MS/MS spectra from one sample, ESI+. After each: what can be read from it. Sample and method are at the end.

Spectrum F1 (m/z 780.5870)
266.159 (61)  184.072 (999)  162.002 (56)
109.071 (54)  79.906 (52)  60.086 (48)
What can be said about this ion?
Best ion formula, uncertain: C45H83NO7P+. (p = 0.59).
Peak formulas, by exact mass: 184.072 C5H15NO4P+

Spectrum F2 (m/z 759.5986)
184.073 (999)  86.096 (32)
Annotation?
Best ion formula, uncertain: C42H84N2O7P+. (p = 0.80).
Peak formulas, by exact mass: 184.073 C5H15NO4P+

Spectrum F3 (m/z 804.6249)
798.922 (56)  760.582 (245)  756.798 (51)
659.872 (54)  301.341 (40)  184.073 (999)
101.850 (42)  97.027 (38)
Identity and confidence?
Tentatively the lipid PC O-40:5 (C48H88NO7P, [M+H-H2O]+). (p = 0.59).
Peak formulas, by exact mass: 184.073 C5H15NO4P+

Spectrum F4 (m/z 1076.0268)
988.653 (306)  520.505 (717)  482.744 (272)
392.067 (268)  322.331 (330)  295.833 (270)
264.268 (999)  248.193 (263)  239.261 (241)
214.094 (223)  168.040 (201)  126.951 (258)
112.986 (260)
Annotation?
Best ion formula, uncertain: C68H135N2O6+. This ion alone may not settle the call.

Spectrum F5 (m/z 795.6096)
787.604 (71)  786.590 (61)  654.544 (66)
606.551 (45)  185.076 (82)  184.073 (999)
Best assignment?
Likely the lipid PC O-38:5 (C46H84NO7P, [M+H]+). The selected precursor is its M+1 isotope peak. (p = 0.76).

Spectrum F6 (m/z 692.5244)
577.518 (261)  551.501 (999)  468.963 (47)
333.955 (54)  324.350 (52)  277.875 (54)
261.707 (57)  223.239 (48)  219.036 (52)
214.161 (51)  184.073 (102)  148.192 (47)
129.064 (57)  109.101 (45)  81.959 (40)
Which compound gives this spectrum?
Best ion formula, uncertain: C37H75NO8P+. This scan alone may not settle the call. (p = 0.78).
Peak formulas, by exact mass: 109.101 C8H13+ | 184.073 C5H15NO4P+ | 551.501 C35H67O4+ loss of C2H8NO4P

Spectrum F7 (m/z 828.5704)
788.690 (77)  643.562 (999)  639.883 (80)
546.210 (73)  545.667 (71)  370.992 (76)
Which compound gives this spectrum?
Best ion formula, uncertain: C43H84NNaO10P+. This ion alone may not settle the call. (p = 0.82).

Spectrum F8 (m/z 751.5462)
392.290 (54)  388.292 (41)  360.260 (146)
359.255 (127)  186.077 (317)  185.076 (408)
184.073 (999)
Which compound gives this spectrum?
Best ion formula, uncertain: C43H77NO7P+. Class: Glycerophospholipids. The selected precursor is its M+1 isotope peak. (p = 0.81).

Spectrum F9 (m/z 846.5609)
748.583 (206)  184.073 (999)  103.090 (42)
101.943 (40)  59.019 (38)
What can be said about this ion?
Likely the lipid PC 40:8;O (C48H80NO9P, [M+H]+). (p = 0.81).
Peak formulas, by exact mass: 184.073 C5H15NO4P+ | 748.583 C48H78NO5+ loss of H3PO4

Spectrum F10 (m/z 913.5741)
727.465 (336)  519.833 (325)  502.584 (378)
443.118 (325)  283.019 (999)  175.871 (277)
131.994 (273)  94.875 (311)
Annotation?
Best ion formula, uncertain: C47H87NaO13P+. This ion alone may not settle the call.

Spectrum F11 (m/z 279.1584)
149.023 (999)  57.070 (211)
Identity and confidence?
[M+H]+ of C16H22O4; a weak lead is Dibutyl phthalate, CCCCOC(=O)c1ccccc1C(=O)OCCCC or something close to it. Class: Benzene and substituted derivatives. (p = 0.55).
Peak formulas, by exact mass: 57.070 C4H9+ | 149.023 C8H5O3+ loss of C8H18O
Chance of each structure for C16H22O4 [M+H]+: 55% Dibutyl phthalate, CCCCOC(=O)c1ccccc1C(=O)OCCCC | 11% Diisobutyl phthalate, CC(C)COC(=O)c1ccccc1C(=O)OCC(C)C | 34% not listed

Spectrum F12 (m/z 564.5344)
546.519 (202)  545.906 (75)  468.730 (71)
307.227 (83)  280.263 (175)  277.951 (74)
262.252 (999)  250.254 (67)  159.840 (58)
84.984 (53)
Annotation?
Candidate ion formulas, none certain: C36H70NO3+ 0.70. Top candidate: [M+H]+ of C36H69NO3. Assuming C36H70NO3+: assigned ions: 307.227 C19H31O3+, 280.263 C18H34NO+, 262.252 C18H32N+.

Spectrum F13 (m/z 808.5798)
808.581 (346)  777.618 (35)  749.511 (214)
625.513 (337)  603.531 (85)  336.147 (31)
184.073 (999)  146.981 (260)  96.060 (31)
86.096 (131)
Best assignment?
Best ion formula, uncertain: C44H84NNaO8P+. This ion alone may not settle the call. (p = 0.71).
Peak formulas, by exact mass: 86.096 C5H12N+ | 146.981 C2H5NaO4P+ | 808.581 C44H84NNaO8P+ (precursor)

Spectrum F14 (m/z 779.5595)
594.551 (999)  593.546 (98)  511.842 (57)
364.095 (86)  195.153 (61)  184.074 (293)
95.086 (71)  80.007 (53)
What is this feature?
Best ion formula, uncertain: C41H81NO10P+. The selected precursor is its M+1 isotope peak.

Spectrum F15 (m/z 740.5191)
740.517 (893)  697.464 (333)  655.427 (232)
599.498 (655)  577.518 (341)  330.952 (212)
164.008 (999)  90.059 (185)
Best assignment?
Likely the lipid PE 34:1 (C39H76NO8P, [M+Na]+). (p = 0.80).
Peak formulas, by exact mass: 164.008 C2H8NNaO4P+ | 577.518 C37H69O4+ loss of C2H7NNaO4P | 599.498 C37H68NaO4+ loss of C2H8NO4P | 655.427 C34H65NaO8P+ loss of C5H11N | 740.517 C39H76NNaO8P+ (precursor)

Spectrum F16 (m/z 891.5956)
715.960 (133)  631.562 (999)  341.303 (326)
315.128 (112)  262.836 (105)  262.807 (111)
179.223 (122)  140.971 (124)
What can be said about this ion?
Ion C47H88O13P+, likely [M+H]+ of C47H87O13P; structure open. (p = 0.75).
Peak formulas, by exact mass: 341.303 C21H41O3+ | 631.562 C41H75O4+

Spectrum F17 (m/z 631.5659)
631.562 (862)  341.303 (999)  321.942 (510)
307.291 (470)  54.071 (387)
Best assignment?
Best ion formula, uncertain: C41H75O4+.

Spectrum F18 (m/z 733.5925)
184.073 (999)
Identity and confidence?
Likely the lipid PC O-33:1 (C41H82NO7P, [M+H]+). The selected precursor is its M+1 isotope peak. (p = 0.84).

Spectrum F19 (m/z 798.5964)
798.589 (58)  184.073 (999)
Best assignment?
Best ion formula, uncertain: C43H86NNaO8P+. (p = 0.55).

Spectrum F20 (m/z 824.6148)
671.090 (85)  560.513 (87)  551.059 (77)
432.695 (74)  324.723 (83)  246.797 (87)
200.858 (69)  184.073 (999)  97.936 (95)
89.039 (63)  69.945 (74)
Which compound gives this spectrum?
Best ion formula, uncertain: C47H87NO8P+. Class: Glycerophospholipids. (p = 0.85).
Peak formulas, by exact mass: 89.039 C7H5+ | 184.073 C5H15NO4P+ | 560.513 C33H71NO3P+

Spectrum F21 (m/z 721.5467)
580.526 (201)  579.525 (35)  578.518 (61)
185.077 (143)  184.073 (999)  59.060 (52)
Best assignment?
Mass differences fit C2H8NO4P to 580.526. Candidate ion formulas, none certain: C38H78N2O8P+ 0.10.

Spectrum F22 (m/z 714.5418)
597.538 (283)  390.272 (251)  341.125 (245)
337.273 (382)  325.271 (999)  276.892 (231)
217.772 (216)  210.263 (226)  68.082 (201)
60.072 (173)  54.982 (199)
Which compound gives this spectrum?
Best ion formula, uncertain: C40H77NO7P+.

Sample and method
Sample origin: Homo sapiens
MS platform: Thermo Q Exactive Orbitrap
Genotype: THEM6 overexpression
Extract: butanol-methanol 1:1
Strain: CWR22res
Material: prostate cancer cells
Sample metadata: chromatography: Reversed phase; Acquity CSH C18 (100 x 2.1mm, 1.7um); condition: CWR22res_T6_OE
Title: THEM6-mediated lipid remodelling sustains stress resistance in cancer (Part 3)
Accession: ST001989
